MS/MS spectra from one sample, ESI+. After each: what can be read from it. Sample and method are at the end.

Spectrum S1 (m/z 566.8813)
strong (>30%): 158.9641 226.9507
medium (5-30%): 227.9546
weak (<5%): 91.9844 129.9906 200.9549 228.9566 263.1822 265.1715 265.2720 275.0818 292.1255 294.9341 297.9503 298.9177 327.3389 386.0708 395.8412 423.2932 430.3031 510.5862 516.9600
Reads as inorganic or metal-containing ion. A better scan would help confirm this. (p = 0.65). RT = 10.4 min

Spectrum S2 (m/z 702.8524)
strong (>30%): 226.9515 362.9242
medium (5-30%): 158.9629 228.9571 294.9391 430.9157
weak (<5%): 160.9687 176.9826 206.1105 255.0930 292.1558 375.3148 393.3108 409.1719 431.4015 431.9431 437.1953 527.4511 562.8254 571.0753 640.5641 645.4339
Probably not a sample metabolite as such: salt cluster ion, C7H14O21P2Na9+. A better scan would help confirm this. (p = 0.56). RT = 10.3 min

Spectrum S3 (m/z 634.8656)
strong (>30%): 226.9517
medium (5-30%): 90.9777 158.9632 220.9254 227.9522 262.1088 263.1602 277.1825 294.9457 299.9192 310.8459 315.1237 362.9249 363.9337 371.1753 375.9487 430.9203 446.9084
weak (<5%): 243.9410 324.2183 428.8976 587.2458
Reads as inorganic or metal-containing ion. A better scan would help confirm this. (p = 0.74). RT = 9.7 min

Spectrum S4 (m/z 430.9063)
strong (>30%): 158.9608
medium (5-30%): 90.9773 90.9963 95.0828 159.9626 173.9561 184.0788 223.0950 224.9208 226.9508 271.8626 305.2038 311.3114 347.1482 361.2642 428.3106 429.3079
Reads as inorganic or metal-containing ion. A better scan would help confirm this. (p = 0.73). RT = 9.1 min

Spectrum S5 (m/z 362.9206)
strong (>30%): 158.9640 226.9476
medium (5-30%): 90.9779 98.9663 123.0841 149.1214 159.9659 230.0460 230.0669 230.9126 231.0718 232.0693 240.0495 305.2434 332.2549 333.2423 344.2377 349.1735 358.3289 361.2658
Reads as inorganic or metal-containing ion. A better scan would help confirm this. (p = 0.72). RT = 10.0 min

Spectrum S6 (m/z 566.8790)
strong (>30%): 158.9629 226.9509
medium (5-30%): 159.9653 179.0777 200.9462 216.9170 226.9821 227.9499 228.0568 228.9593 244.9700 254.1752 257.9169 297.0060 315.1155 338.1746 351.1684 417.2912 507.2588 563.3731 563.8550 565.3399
Reads as inorganic or metal-containing ion. A better scan would help confirm this. (p = 0.62). RT = 9.3 min

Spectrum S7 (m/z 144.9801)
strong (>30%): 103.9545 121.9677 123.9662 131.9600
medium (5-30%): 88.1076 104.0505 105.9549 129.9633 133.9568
Reads as inorganic or metal-containing ion. (p = 0.80). RT = 10.5 min

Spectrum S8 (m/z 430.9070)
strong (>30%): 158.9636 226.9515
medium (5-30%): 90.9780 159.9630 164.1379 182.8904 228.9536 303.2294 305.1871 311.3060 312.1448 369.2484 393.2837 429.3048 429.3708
Reads as inorganic or metal-containing ion. (p = 0.80). RT = 9.7 min

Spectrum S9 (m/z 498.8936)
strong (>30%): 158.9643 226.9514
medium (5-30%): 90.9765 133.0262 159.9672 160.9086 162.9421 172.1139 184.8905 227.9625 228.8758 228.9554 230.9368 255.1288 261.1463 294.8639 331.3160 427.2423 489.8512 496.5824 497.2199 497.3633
Reads as inorganic or metal-containing ion. A better scan would help confirm this. (p = 0.78). RT = 10.0 min

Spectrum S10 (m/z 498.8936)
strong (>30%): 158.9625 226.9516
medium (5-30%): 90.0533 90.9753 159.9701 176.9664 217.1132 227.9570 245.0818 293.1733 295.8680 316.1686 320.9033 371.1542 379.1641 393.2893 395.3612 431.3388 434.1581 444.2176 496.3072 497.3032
Reads as inorganic or metal-containing ion. A better scan would help confirm this. (p = 0.74). RT = 9.2 min

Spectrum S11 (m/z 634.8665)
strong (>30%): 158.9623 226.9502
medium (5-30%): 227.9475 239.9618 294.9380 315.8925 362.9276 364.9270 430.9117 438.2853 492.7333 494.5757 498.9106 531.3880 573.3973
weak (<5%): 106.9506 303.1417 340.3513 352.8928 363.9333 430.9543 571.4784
Reads as inorganic or metal-containing ion. A better scan would help confirm this. (p = 0.78). RT = 10.2 min

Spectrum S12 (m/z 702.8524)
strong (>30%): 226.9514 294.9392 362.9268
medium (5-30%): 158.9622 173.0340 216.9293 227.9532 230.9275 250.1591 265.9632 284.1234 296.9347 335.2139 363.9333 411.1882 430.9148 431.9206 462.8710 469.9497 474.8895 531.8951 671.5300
Probably not a sample metabolite as such: salt cluster ion, C7H14O21P2Na9+. A better scan would help confirm this. (p = 0.72). RT = 9.7 min

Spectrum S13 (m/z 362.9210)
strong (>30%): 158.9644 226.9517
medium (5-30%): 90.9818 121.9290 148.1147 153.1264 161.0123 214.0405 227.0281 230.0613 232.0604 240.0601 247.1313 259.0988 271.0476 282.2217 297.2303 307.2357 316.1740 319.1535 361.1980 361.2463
Reads as inorganic or metal-containing ion. A better scan would help confirm this. (p = 0.77). RT = 10.6 min

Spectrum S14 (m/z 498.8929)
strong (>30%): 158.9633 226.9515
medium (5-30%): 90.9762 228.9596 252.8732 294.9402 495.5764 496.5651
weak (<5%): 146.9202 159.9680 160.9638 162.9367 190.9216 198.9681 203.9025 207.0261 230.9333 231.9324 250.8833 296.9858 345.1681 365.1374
Reads as inorganic or metal-containing ion. (p = 0.80). RT = 10.6 min

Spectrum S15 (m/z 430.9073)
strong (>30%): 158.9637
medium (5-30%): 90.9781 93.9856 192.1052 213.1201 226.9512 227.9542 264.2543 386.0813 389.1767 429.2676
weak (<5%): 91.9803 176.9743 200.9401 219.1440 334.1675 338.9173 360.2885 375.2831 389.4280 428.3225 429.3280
Reads as inorganic or metal-containing ion. A better scan would help confirm this. (p = 0.70). RT = 10.2 min

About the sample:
Sample origin: Acropora yongei
Mass spectrometer: maXis
This injection: material: coral tissue extract; method: C18 UPLC, positive ESI, maXis Q-TOF; extract: 70% methanol
Study: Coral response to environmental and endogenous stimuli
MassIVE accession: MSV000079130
